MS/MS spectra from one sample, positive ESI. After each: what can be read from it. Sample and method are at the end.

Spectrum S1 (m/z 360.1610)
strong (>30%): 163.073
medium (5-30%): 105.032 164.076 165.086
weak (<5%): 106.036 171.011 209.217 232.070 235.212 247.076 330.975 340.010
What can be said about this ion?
Ion formula probably C16H26NO8+. A better scan would help confirm this. Estimated probability 0.65. Retention time: 52 s.

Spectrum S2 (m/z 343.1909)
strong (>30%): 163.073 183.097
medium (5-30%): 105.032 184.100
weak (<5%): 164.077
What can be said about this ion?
Ion formula probably C21H27O4+. Some main peaks are unassigned, so the spectrum may be mixed. Retention time: 84 s.

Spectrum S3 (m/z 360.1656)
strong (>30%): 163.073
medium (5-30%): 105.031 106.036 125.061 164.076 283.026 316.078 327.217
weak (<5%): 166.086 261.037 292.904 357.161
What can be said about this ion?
C16H26NO8+; most likely C16H22O8 as [M+NH4]+. No structure assigned. A better scan would help confirm this. Estimated probability 0.77. Retention time: 105 s.

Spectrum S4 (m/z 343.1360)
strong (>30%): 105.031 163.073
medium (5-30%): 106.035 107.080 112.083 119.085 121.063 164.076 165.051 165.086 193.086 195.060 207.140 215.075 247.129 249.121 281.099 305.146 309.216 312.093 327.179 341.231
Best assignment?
Fragments: 247.129 C15H19O3+, 163.073 C10H11O2+, 121.063 C8H9O+, 105.031 C7H5O+. Ion formula probably C16H23O8+. Estimated probability 0.65. Retention time: 142 s.
Ranked candidates for C16H22O8 [M+H]+: O=C(OCCCOC1OC(CO)C(O)C(O)C1O)c1ccccc1 (in silico) (0.10) | other (0.90)

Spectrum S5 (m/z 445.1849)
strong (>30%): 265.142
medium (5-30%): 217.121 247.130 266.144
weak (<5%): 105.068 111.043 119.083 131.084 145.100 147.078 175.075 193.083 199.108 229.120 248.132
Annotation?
Ion formula probably C22H30NaO8+. A better scan would help confirm this. Estimated probability 0.65. Retention time: 148 s.

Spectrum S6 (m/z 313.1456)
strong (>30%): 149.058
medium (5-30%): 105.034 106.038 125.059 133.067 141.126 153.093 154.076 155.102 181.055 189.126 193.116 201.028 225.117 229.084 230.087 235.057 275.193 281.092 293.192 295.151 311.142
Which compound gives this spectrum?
Ion formula probably C19H21O4+. A better scan would help confirm this. Estimated probability 0.73. Retention time: 205 s.

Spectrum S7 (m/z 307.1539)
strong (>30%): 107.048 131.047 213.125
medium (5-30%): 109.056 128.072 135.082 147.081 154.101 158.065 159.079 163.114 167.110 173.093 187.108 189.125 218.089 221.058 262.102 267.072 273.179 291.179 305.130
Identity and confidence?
Ion formula probably C17H23O5+. A better scan would help confirm this. Estimated probability 0.76. Retention time: 212 s.

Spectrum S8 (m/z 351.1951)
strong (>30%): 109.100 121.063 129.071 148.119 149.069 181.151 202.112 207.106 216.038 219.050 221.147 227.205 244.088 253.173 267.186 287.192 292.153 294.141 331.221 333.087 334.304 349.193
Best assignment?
Ion formula probably C21H28NaO3+. Another ion of the same compound would help confirm this. Retention time: 262 s.

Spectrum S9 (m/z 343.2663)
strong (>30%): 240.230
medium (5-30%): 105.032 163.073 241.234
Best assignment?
Ion formula probably C19H36NO4+. What was isolated is the M+1 isotope of that ion. Estimated probability 0.58. Retention time: 275 s.

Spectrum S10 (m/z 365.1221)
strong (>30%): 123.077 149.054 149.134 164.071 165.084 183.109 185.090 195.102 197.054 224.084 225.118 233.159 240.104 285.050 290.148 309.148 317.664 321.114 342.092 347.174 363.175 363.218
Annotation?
Ion formula probably C16H22NaO8+. Another ion of the same compound would help confirm this. Retention time: 284 s.

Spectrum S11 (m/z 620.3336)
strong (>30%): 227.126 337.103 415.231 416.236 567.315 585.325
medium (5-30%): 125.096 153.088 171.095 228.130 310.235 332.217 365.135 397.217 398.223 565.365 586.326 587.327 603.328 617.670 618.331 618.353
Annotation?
Ion formula probably C30H51O13+. What was isolated is the M+1 isotope of that ion. Estimated probability 0.52. Retention time: 311 s.

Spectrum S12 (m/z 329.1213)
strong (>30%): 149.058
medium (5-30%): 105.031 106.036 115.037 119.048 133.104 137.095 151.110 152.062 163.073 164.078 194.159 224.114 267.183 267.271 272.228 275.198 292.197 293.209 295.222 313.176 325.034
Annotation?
C16H17N4O4+; most likely C16H16N4O4 as [M+H]+. No structure assigned. A better scan would help confirm this. Estimated probability 0.71. Retention time: 343 s.

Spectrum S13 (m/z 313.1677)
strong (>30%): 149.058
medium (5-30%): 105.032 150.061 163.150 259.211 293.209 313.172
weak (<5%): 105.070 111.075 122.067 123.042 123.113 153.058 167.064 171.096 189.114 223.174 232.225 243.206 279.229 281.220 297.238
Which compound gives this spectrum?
Ion formula probably C17H21N4O2+. A better scan would help confirm this. Estimated probability 0.67. Retention time: 352 s.
Ranked candidates for C17H20N4O2 [M+H]+: c1cnc(N2CCN(Cc3ccc4c(c3)OCCO4)CC2)nc1 (0.24) | other (0.76)

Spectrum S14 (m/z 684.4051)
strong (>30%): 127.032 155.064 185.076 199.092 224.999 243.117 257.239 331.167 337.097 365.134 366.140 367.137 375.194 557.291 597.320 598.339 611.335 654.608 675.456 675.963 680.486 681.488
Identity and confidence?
Ion formula probably C32H63NO12P+. Another ion of the same compound would help confirm this. Estimated probability 0.50. Retention time: 385 s.

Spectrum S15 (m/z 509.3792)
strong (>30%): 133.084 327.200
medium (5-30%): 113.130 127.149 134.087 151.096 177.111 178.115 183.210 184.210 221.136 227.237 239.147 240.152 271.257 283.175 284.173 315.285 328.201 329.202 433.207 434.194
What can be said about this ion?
Ion formula probably C30H53O6+. A better scan would help confirm this. Estimated probability 0.75. Retention time: 406 s.

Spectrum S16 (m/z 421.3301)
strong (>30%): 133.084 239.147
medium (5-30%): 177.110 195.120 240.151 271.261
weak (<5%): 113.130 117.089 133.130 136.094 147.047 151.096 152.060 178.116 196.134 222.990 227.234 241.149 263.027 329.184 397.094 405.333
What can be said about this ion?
Ion formula probably C26H45O4+. A better scan would help confirm this. Some main peaks are unassigned, so the spectrum may be mixed. Retention time: 406 s.

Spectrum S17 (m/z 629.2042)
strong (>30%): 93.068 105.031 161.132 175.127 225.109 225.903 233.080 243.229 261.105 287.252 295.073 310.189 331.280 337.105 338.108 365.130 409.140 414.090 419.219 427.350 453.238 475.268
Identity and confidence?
Ion formula probably C26H38NaO16+. Another ion of the same compound would help confirm this. Retention time: 416 s.

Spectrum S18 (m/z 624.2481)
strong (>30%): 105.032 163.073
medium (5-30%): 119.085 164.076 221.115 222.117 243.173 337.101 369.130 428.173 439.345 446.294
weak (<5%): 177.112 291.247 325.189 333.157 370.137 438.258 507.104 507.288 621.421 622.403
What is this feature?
Ion formula probably C26H42NO16+. A better scan would help confirm this. Estimated probability 0.78. Retention time: 419 s.

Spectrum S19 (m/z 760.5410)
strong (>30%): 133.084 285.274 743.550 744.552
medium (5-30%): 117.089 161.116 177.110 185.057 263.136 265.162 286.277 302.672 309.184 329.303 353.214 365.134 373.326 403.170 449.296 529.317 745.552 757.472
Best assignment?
Main product ions: 285.274 C18H37O2+, 133.084 C6H13O3+. Ion formula probably C37H78NO14+. Retention time: 433 s.

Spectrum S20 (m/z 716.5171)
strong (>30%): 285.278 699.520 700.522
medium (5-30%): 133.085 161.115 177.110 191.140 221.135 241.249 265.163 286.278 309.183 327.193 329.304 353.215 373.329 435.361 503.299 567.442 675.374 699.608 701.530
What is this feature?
Ion formula probably C35H74NO13+. Estimated probability 0.54. Retention time: 434 s.
Ranked candidates for C35H70O13 [M+NH4]+: CCCCCCCCCCCCCCOCCOCCOCCOCCOCCOCCOCCOCCOCCOCCOC(=O)O (in silico) (0.14) | other (0.86)

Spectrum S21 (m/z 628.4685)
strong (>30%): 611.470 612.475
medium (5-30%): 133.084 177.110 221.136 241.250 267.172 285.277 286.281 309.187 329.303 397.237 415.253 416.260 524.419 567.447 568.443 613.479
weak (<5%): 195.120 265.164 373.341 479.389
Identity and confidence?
Ion formula probably C34H66N3O5S+. Estimated probability 0.50. Retention time: 436 s.
Ranked candidates for C34H65N3O5S [M+H]+: Squalamine, CC(C)C(CCC(C)C1CCC2C3C(O)CC4CC(NCCCNCCCCN)CCC4(C)C3CCC12C)OS(=O)(=O)O (0.35) | other (0.65)

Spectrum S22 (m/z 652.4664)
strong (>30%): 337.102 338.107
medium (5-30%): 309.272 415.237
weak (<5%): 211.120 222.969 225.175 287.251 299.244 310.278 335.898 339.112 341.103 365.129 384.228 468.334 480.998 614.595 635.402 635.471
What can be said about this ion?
Ion formula probably C35H68NNaO6P+. Another ion of the same compound would help confirm this. Retention time: 463 s.

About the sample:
Organism or sample type: Homo sapiens
MS platform: maXis
Material: skin swab
Dataset: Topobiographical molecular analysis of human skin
